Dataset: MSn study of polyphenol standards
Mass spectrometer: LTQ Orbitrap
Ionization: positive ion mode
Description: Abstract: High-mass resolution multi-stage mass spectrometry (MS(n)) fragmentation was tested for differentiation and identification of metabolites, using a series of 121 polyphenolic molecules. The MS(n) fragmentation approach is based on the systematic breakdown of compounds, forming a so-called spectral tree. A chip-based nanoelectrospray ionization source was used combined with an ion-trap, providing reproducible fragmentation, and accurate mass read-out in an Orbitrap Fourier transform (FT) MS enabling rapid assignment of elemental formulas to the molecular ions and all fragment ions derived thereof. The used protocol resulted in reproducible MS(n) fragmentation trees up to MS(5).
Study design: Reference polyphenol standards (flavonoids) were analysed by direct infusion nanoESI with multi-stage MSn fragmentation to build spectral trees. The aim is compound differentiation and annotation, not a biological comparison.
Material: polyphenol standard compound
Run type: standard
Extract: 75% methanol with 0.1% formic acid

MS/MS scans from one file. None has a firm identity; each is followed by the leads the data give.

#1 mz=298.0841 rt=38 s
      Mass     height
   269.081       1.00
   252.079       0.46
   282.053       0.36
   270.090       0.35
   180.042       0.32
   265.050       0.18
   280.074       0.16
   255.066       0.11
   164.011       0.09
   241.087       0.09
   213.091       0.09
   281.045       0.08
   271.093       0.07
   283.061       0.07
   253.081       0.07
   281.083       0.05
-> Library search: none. Tentative formulas, best first: C12H16N3O4S+, score 0.85. Top candidate: [M+H]+ of C12H15N3O4S. If C12H16N3O4S+: fragment formulas: 282.053 C11H12N3O4S+, 280.074 C12H14N3O3S+, 270.090 C11H16N3O3S+, 252.079 C11H14N3O2S+. Neutral losses: H2O to 280.074, CO to 270.090, CH2O2 to 252.079.

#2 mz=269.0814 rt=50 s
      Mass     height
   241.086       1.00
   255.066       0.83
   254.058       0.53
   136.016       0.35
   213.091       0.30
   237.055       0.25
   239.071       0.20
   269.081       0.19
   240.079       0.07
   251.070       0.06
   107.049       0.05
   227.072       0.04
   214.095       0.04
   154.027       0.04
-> [M+H]+ of C16H12O4; a weak lead is Formononetin, COc1ccc(-c2coc3cc(O)ccc3c2=O)cc1 or something close to it.
Possible structures for C16H12O4 [M+H]+ (probability): Formononetin, COc1ccc(-c2coc3cc(O)ccc3c2=O)cc1 6% | 6-hydroxy-3-(4-methoxyphenyl)chromen-4-one, COc1ccc(-c2coc3ccc(O)cc3c2=O)cc1 4% | other 90%
Peaks: 107.049: C7H7O+ | 213.091: C14H13O2+ (loss of C2O2) | 227.072: C14H11O3+ (loss of C2H2O) | 237.055: C15H9O3+ (loss of CH4O) | 239.071: C15H11O3+ (loss of CH2O) | 241.086: C15H13O3+ (loss of CO) | 251.070: C16H11O3+ (loss of H2O) | 255.066: C15H11O4+ (loss of CH2) | 269.081: C16H13O4+ precursor

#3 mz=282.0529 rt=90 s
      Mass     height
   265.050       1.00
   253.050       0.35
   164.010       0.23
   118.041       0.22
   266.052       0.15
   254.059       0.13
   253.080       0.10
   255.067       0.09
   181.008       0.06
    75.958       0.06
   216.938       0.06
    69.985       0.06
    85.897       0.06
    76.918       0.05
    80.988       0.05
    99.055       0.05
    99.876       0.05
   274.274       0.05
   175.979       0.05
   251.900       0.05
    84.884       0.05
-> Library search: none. Tentative formulas, best first: C11H12N3O4S+, score 0.45. Neutral losses: CO to 254.059.

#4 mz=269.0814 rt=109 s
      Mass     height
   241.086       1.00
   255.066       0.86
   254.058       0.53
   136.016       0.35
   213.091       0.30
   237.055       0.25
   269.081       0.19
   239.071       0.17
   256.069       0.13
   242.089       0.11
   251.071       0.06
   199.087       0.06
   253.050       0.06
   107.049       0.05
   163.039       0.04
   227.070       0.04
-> [M+H]+ of C16H12O4; a weak lead is Formononetin, COc1ccc(-c2coc3cc(O)ccc3c2=O)cc1 or something close to it. Class: Isoflavonoids.
Possible structures for C16H12O4 [M+H]+ (probability): Formononetin, COc1ccc(-c2coc3cc(O)ccc3c2=O)cc1 6% | 6-hydroxy-3-(4-methoxyphenyl)chromen-4-one, COc1ccc(-c2coc3ccc(O)cc3c2=O)cc1 4% | other 90%
Peaks: 107.049: C7H7O+ | 163.039: C9H7O3+ | 213.091: C14H13O2+ (loss of C2O2) | 227.070: C14H11O3+ (loss of C2H2O) | 237.055: C15H9O3+ (loss of CH4O) | 239.071: C15H11O3+ (loss of CH2O) | 241.086: C15H13O3+ (loss of CO) | 251.071: C16H11O3+ (loss of H2O) | 253.050: C15H9O4+ (loss of CH4) | 255.066: C15H11O4+ (loss of CH2) | 269.081: C16H13O4+ precursor

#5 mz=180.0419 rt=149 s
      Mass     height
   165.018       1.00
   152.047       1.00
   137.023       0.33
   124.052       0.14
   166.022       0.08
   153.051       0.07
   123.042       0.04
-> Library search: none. Tentative formulas, best first: C5H11NO4P+, score 0.14. Neutral losses: CO to 152.047.

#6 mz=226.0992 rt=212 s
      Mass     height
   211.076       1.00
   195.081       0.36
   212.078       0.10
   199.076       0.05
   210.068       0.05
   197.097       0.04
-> Probably not a sample metabolite as such: calcium adduct ion, CaC9H18N2O2+.

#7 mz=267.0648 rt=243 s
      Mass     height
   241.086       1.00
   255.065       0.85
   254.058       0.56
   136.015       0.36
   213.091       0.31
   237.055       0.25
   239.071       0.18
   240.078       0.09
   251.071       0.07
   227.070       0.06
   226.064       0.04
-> Tentative composition C16H11O4+.
Peaks: 237.055: C15H9O3+ (loss of CH2O) | 239.071: C15H11O3+ (loss of CO)

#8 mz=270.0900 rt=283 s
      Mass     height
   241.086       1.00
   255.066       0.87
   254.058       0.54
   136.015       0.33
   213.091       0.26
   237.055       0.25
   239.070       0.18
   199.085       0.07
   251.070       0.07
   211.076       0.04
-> Reads as metal adduct ion.

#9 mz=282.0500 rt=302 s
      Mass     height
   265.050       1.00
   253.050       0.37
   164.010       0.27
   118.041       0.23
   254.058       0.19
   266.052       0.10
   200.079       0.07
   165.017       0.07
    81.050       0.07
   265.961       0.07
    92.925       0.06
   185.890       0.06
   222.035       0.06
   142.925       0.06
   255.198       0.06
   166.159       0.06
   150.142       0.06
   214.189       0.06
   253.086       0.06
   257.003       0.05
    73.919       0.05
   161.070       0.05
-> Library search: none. Tentative formulas, best first: C14H8N3O4+, score 0.09. Neutral losses: CO to 254.058.

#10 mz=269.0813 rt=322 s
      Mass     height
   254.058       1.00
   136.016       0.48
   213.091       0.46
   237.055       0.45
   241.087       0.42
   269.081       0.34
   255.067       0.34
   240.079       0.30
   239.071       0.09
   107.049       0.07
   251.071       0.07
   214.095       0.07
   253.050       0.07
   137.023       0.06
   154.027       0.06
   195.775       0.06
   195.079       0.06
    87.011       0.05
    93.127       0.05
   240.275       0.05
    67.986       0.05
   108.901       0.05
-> [M+H]+ of C16H12O4; a weak lead is Formononetin, COc1ccc(-c2coc3cc(O)ccc3c2=O)cc1 or something close to it.
Possible structures for C16H12O4 [M+H]+ (probability): Formononetin, COc1ccc(-c2coc3cc(O)ccc3c2=O)cc1 6% | 6-hydroxy-3-(4-methoxyphenyl)chromen-4-one, COc1ccc(-c2coc3ccc(O)cc3c2=O)cc1 4% | other 90%
Peaks: 107.049: C7H7O+ | 137.023: C7H5O3+ | 195.079: C14H11O+ (loss of C2H2O3) | 213.091: C14H13O2+ (loss of C2O2) | 237.055: C15H9O3+ (loss of CH4O) | 239.071: C15H11O3+ (loss of CH2O) | 241.087: C15H13O3+ (loss of CO) | 251.071: C16H11O3+ (loss of H2O) | 253.050: C15H9O4+ (loss of CH4) | 255.067: C15H11O4+ (loss of CH2) | 269.081: C16H13O4+ precursor

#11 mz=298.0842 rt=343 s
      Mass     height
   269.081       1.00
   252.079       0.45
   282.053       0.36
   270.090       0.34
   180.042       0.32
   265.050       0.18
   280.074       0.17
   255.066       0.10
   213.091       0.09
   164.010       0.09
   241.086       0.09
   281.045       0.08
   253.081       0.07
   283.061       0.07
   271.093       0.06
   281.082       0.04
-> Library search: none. Tentative formulas, best first: C12H16N3O4S+, score 0.82; C15H12N3O4+, score 0.13. Top candidate: [M+H]+ of C12H15N3O4S. If C12H16N3O4S+: peaks explained: 282.053 C11H12N3O4S+, 280.074 C12H14N3O3S+, 270.090 C11H16N3O3S+, 252.079 C11H14N3O2S+. Neutral losses: H2O to 280.074, CO to 270.090, CH2O2 to 252.079.

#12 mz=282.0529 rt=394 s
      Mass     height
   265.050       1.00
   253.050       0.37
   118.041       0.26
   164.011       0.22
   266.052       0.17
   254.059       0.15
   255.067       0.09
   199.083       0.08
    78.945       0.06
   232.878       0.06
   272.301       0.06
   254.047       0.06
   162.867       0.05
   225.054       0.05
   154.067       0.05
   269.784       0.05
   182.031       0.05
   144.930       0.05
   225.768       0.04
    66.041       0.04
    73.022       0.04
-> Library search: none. Tentative formulas, best first: C11H12N3O4S+, score 0.40. Neutral losses: CO to 254.059.

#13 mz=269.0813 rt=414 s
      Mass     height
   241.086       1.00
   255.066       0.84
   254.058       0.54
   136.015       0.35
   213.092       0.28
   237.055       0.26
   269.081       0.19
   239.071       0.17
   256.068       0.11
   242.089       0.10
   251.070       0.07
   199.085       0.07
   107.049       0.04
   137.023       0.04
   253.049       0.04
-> [M+H]+ of C16H12O4; a weak lead is Formononetin, COc1ccc(-c2coc3cc(O)ccc3c2=O)cc1 or something close to it. Class: Isoflavonoids.
Possible structures for C16H12O4 [M+H]+ (probability): Formononetin, COc1ccc(-c2coc3cc(O)ccc3c2=O)cc1 6% | 6-hydroxy-3-(4-methoxyphenyl)chromen-4-one, COc1ccc(-c2coc3ccc(O)cc3c2=O)cc1 4% | other 90%
Peaks: 107.049: C7H7O+ | 137.023: C7H5O3+ | 213.092: C14H13O2+ (loss of C2O2) | 237.055: C15H9O3+ (loss of CH4O) | 239.071: C15H11O3+ (loss of CH2O) | 241.086: C15H13O3+ (loss of CO) | 251.070: C16H11O3+ (loss of H2O) | 253.049: C15H9O4+ (loss of CH4) | 255.066: C15H11O4+ (loss of CH2) | 269.081: C16H13O4+ precursor

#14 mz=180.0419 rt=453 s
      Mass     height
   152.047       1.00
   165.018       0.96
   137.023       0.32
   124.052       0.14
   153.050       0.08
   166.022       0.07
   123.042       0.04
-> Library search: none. Tentative formulas, best first: C5H11NO4P+, score 0.12. Neutral losses: CO to 152.047.

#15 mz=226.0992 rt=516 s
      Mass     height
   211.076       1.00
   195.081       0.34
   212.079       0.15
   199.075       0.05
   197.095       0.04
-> Probably not a sample metabolite as such: calcium adduct ion, CaC9H18N2O2+.

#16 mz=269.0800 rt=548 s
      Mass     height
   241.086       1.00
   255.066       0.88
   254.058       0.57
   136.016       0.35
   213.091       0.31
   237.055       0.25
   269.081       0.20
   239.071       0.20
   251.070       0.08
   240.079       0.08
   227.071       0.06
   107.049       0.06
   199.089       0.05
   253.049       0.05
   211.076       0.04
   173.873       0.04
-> [M+H]+ of C16H12O4; a weak lead is Formononetin, COc1ccc(-c2coc3cc(O)ccc3c2=O)cc1 or something close to it. Class: Isoflavonoids.
Possible structures for C16H12O4 [M+H]+ (probability): Formononetin, COc1ccc(-c2coc3cc(O)ccc3c2=O)cc1 6% | 6-hydroxy-3-(4-methoxyphenyl)chromen-4-one, COc1ccc(-c2coc3ccc(O)cc3c2=O)cc1 4% | other 90%
Peaks: 107.049: C7H7O+ | 211.076: C14H11O2+ (loss of C2H2O2) | 213.091: C14H13O2+ (loss of C2O2) | 227.071: C14H11O3+ (loss of C2H2O) | 237.055: C15H9O3+ (loss of CH4O) | 239.071: C15H11O3+ (loss of CH2O) | 241.086: C15H13O3+ (loss of CO) | 251.070: C16H11O3+ (loss of H2O) | 253.049: C15H9O4+ (loss of CH4) | 255.066: C15H11O4+ (loss of CH2) | 269.081: C16H13O4+ precursor

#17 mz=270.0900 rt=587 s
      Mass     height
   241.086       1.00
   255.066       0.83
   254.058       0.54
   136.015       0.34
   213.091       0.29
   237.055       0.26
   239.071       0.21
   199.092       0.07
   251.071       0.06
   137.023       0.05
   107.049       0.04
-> Reads as metal adduct ion.

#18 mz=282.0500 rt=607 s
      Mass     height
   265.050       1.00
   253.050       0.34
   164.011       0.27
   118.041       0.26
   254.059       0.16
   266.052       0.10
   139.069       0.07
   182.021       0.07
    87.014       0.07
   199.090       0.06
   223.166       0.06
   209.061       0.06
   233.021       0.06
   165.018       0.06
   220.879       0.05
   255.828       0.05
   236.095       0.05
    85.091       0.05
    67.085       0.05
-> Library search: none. Tentative formulas, best first: C12H13NO5P+, score 0.36; C14H8N3O4+, score 0.28.

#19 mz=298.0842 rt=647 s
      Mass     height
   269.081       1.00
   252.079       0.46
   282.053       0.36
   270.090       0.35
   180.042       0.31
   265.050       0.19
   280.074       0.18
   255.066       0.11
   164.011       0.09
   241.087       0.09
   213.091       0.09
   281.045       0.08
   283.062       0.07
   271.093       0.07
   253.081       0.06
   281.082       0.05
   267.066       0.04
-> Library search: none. Tentative formulas, best first: C12H16N3O4S+, score 0.82; C15H12N3O4+, score 0.12. Top candidate: [M+H]+ of C12H15N3O4S. If C12H16N3O4S+: assigned ions: 282.053 C11H12N3O4S+, 280.074 C12H14N3O3S+, 270.090 C11H16N3O3S+, 252.079 C11H14N3O2S+. Neutral losses: H2O to 280.074, CO to 270.090, CH2O2 to 252.079.

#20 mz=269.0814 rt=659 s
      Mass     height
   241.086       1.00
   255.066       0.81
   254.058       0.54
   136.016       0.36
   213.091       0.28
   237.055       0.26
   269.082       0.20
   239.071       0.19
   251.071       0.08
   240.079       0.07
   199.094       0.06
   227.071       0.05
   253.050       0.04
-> [M+H]+ of C16H12O4; a weak lead is Formononetin, COc1ccc(-c2coc3cc(O)ccc3c2=O)cc1 or something close to it.
Possible structures for C16H12O4 [M+H]+ (probability): Formononetin, COc1ccc(-c2coc3cc(O)ccc3c2=O)cc1 6% | 6-hydroxy-3-(4-methoxyphenyl)chromen-4-one, COc1ccc(-c2coc3ccc(O)cc3c2=O)cc1 4% | other 90%
Peaks: 213.091: C14H13O2+ (loss of C2O2) | 227.071: C14H11O3+ (loss of C2H2O) | 237.055: C15H9O3+ (loss of CH4O) | 239.071: C15H11O3+ (loss of CH2O) | 241.086: C15H13O3+ (loss of CO) | 251.071: C16H11O3+ (loss of H2O) | 253.050: C15H9O4+ (loss of CH4) | 255.066: C15H11O4+ (loss of CH2) | 269.082: C16H13O4+ precursor

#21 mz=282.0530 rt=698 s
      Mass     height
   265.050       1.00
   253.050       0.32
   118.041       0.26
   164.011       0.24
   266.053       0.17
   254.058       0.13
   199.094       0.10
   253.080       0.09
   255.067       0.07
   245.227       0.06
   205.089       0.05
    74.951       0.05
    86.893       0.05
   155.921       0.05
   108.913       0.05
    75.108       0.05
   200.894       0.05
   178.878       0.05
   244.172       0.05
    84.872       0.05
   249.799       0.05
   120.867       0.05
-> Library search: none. Tentative formulas, best first: C12H13NO5P+, score 0.12. Neutral losses: CO to 254.058.

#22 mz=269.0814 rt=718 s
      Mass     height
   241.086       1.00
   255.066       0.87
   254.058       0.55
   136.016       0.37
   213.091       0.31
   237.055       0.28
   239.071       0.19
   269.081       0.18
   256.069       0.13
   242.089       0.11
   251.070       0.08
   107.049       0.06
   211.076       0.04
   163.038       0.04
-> [M+H]+ of C16H12O4; a weak lead is Formononetin, COc1ccc(-c2coc3cc(O)ccc3c2=O)cc1 or something close to it. Class: Isoflavonoids.
Possible structures for C16H12O4 [M+H]+ (probability): Formononetin, COc1ccc(-c2coc3cc(O)ccc3c2=O)cc1 6% | 6-hydroxy-3-(4-methoxyphenyl)chromen-4-one, COc1ccc(-c2coc3ccc(O)cc3c2=O)cc1 4% | other 90%
Peaks: 107.049: C7H7O+ | 163.038: C9H7O3+ | 211.076: C14H11O2+ (loss of C2H2O2) | 213.091: C14H13O2+ (loss of C2O2) | 237.055: C15H9O3+ (loss of CH4O) | 239.071: C15H11O3+ (loss of CH2O) | 241.086: C15H13O3+ (loss of CO) | 251.070: C16H11O3+ (loss of H2O) | 255.066: C15H11O4+ (loss of CH2) | 269.081: C16H13O4+ precursor
